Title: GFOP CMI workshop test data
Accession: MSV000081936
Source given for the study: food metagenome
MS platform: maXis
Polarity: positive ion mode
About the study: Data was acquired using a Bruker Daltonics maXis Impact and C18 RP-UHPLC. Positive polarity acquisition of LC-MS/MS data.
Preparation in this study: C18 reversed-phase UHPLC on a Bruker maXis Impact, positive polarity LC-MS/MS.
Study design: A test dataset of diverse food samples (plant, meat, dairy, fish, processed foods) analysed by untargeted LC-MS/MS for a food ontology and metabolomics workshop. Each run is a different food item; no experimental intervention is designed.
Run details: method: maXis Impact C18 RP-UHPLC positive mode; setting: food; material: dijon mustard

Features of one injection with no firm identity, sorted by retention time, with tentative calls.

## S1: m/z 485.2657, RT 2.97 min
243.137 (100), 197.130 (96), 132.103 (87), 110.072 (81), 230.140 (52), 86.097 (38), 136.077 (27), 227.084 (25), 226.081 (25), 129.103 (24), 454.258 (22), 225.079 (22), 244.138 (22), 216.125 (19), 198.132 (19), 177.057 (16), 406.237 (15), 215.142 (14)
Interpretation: Tentative composition C22H37N4O8+. A better scan would help confirm this.
Fragment ions: 406.237: C21H32N3O5+ (CH5NO3 lost); 243.137: C16H19O2+; 227.084: C18H11+; 226.081: C9H12N3O4+; 225.079: C12H9N4O+; 215.142: C15H19O+; 136.077: C8H10NO+; 132.103: C6H14NO2+; 129.103: C6H13N2O+; 86.097: C5H12N+

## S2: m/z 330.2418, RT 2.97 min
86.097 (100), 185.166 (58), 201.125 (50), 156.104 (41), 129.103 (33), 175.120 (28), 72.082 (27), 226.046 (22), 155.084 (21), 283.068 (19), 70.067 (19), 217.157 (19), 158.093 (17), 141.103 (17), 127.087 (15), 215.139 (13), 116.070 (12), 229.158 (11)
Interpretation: Low-mass fragments fit 116.070 C5H10NO2+, 86.097 C5H12N+, 72.082 C4H10N+, 70.067 C4H8N+. Commonly read as 86.097 (leucine or isoleucine immonium), 70.067 (proline immonium), though other structures fit.

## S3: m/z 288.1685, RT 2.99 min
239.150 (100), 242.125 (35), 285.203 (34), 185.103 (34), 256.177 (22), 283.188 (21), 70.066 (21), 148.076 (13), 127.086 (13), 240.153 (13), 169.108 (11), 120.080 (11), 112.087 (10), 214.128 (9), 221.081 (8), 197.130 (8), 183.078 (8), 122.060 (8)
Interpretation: Losses from the precursor: C2H6O to 242.125. Low-mass fragments fit 70.066 C4H8N+. Commonly read as 70.066 (proline immonium), though other structures fit.

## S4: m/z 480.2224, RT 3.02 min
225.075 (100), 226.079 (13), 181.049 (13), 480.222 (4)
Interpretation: Candidate ion formulas, none certain: C24H34NO9+ (score 0.29, explains 95%).

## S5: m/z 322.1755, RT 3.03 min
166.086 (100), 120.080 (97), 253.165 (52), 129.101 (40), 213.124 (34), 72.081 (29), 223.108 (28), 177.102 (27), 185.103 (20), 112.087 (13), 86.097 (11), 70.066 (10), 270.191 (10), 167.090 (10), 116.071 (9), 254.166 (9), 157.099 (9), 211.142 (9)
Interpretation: Tentatively Val-Gly-Phe, CC(C)C(N)C(=O)NCC(=O)NC(Cc1ccccc1)C(=O)O or a related isomer (C16H23N3O4, [M+H]+).
Fragment ions: 223.108: C11H15N2O3+ (C5H9NO lost); 213.124: C10H17N2O3+; 211.142: C11H19N2O2+; 177.102: C10H13N2O+; 166.086: C9H12NO2+; 157.099: C12H13+; 129.101: C6H13N2O+; 120.080: C8H10N+; 116.071: C5H10NO2+; 112.087: C5H10N3+; 86.097: C5H12N+; 72.081: C4H10N+; 70.066: C4H8N+
Candidates for C16H23N3O4 [M+H]+, with the chance of each: Val-Gly-Phe, CC(C)C(N)C(=O)NCC(=O)NC(Cc1ccccc1)C(=O)O, p=0.55; other, p=0.45

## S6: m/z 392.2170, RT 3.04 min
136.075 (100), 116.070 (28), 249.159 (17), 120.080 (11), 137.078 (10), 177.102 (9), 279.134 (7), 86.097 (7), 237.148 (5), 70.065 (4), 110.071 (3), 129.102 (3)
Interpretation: Tentatively Ile-Tyr-Pro, CCC(C)C(N)C(=O)NC(Cc1ccc(O)cc1)C(=O)N1CCCC1C(=O)O or a related isomer (C20H29N3O5, [M+H]+). Class: Carboxylic acids and derivatives.
Fragment ions: 279.134: C14H19N2O4+; 249.159: C14H21N2O2+; 237.148: C14H21O3+; 177.102: C10H13N2O+; 136.075: C8H10NO+; 120.080: C8H10N+; 116.070: C5H10NO2+; 86.097: C5H12N+
Candidates for C20H29N3O5 [M+H]+, with the chance of each: Leu-Tyr-Pro, CC(C)CC(N)C(=O)NC(Cc1ccc(O)cc1)C(=O)N1CCCC1C(=O)O, p=0.06; Ile-Tyr-Pro, CCC(C)C(N)C(=O)NC(Cc1ccc(O)cc1)C(=O)N1CCCC1C(=O)O, p=0.04; other, p=0.90

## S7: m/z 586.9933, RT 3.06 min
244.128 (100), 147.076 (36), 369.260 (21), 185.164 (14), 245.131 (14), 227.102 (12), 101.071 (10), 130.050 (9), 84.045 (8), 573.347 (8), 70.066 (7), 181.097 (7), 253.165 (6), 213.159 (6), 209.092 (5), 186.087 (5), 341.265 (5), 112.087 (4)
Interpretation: Low-mass fragments fit 101.071 C4H9N2O+, 70.066 C4H8N+.

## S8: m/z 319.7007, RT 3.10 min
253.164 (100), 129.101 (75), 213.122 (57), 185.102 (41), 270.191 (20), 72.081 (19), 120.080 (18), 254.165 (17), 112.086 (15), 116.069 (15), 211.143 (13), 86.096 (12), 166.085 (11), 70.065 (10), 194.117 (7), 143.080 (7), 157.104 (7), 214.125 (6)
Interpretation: Low-mass fragments fit 116.069 C5H10NO2+, 86.096 C5H12N+, 72.081 C4H10N+, 70.065 C4H8N+.

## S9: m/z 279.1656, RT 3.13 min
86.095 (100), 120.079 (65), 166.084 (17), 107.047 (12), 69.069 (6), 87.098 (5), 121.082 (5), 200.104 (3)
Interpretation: Low-mass fragments fit 86.095 C5H12N+, 69.069 C5H9+. Commonly read as 86.095 (leucine or isoleucine immonium), though other structures fit. Candidate ion formulas, none certain: C10H23N4O5+ (score 0.16, explains 87%).

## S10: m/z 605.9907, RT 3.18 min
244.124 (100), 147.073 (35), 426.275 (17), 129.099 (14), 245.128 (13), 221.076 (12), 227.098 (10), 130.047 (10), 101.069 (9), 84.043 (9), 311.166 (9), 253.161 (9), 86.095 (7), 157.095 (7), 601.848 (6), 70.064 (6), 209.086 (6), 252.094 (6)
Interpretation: Low-mass fragments fit 101.069 C4H9N2O+, 86.095 C5H12N+, 70.064 C4H8N+.

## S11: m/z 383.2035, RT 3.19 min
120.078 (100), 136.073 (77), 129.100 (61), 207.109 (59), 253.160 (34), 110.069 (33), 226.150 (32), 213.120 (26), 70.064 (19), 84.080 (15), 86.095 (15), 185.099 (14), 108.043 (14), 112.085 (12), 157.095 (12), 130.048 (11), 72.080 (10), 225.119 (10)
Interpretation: Low-mass fragments fit 86.095 C5H12N+, 84.080 C5H10N+, 72.080 C4H10N+, 70.064 C4H8N+. Commonly read as 86.095 (leucine or isoleucine immonium), 84.080 (lysine or pipecolate immonium), 70.064 (proline immonium), though other structures fit.

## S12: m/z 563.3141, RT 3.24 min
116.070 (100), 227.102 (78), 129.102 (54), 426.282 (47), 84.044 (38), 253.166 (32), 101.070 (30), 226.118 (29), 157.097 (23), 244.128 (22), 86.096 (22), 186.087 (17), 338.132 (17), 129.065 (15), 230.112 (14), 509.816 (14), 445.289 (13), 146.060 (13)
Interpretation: Low-mass fragments fit 116.070 C5H10NO2+, 101.070 C4H9N2O+, 86.096 C5H12N+. Commonly read as 86.096 (leucine or isoleucine immonium), though other structures fit.

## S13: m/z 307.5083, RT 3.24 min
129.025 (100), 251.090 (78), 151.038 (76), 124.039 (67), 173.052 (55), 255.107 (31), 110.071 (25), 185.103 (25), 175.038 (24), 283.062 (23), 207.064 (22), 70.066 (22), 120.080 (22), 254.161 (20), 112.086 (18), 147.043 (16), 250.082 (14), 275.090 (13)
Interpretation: Low-mass fragments fit 70.066 C4H8N+. Commonly read as 70.066 (proline immonium), though other structures fit.

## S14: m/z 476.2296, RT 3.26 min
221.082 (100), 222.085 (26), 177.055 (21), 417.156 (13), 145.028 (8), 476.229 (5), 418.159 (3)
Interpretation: Tentative composition C25H34NO8+.
Fragment ions: 476.229: precursor; 417.156: C22H25O8+ (C3H9N lost); 221.082: C12H13O4+; 177.055: C10H9O3+; 145.028: C9H5O2+

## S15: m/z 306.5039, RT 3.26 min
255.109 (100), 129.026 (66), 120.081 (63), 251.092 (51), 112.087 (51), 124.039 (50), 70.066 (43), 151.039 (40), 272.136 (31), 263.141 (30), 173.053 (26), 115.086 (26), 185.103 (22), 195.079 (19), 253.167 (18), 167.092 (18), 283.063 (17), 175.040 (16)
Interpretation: Low-mass fragments fit 70.066 C4H8N+. Commonly read as 70.066 (proline immonium), though other structures fit.
